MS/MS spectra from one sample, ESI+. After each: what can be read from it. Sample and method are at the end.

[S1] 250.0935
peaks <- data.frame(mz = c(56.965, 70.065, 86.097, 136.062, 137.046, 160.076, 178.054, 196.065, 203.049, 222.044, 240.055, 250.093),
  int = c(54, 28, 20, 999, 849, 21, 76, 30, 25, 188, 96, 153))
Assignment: Likely formula C10H11N5O3 ([M+H]+, ion C10H12N5O3+). Eluted at 29 s.
Peak assignments: m/z 136.062 C5H6N5+; m/z 137.046 C5H5N4O+; m/z 250.093 precursor
Chance of each structure for C10H11N5O3 [M+H]+: Nc1ncnc2c1ncn2C1OC(CO)C2OC21, p=0.11; Nc1ncnc2c1ncn2C1C=C(O)C(CO)O1 (in silico), p=0.07; Nc1ncnc2c1ncn2C1OC(CO)=CC1O, p=0.06; 2-(6-aminopurin-9-yl)-5-methylideneoxolane-3,4-diol, C=C1OC(n2cnc3c(N)ncnc32)C(O)C1O, p=0.03; not listed, p=0.73

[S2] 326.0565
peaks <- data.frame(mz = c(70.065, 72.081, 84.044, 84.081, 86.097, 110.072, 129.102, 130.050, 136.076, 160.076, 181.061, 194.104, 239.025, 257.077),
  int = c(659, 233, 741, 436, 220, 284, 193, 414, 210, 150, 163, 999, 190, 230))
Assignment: Small ions: 110.072 C5H8N3+, 86.097 C5H12N+, 84.081 C5H10N+, 84.044 C4H6NO+, 72.081 C4H10N+, 70.065 C4H8N+. Often a marker: 110.072 (histidine immonium), 86.097 (leucine or isoleucine immonium), 84.081 (lysine or pipecolate immonium); isomers are possible. Eluted at 26 s.

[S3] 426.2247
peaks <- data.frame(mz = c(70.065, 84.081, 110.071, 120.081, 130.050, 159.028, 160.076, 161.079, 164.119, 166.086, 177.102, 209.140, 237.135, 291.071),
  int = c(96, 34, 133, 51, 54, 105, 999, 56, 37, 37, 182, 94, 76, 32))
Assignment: Small ions: 130.050 C5H8NO3+, 120.081 C8H10N+, 110.071 C5H8N3+, 70.065 C4H8N+. Eluted at 27 s.
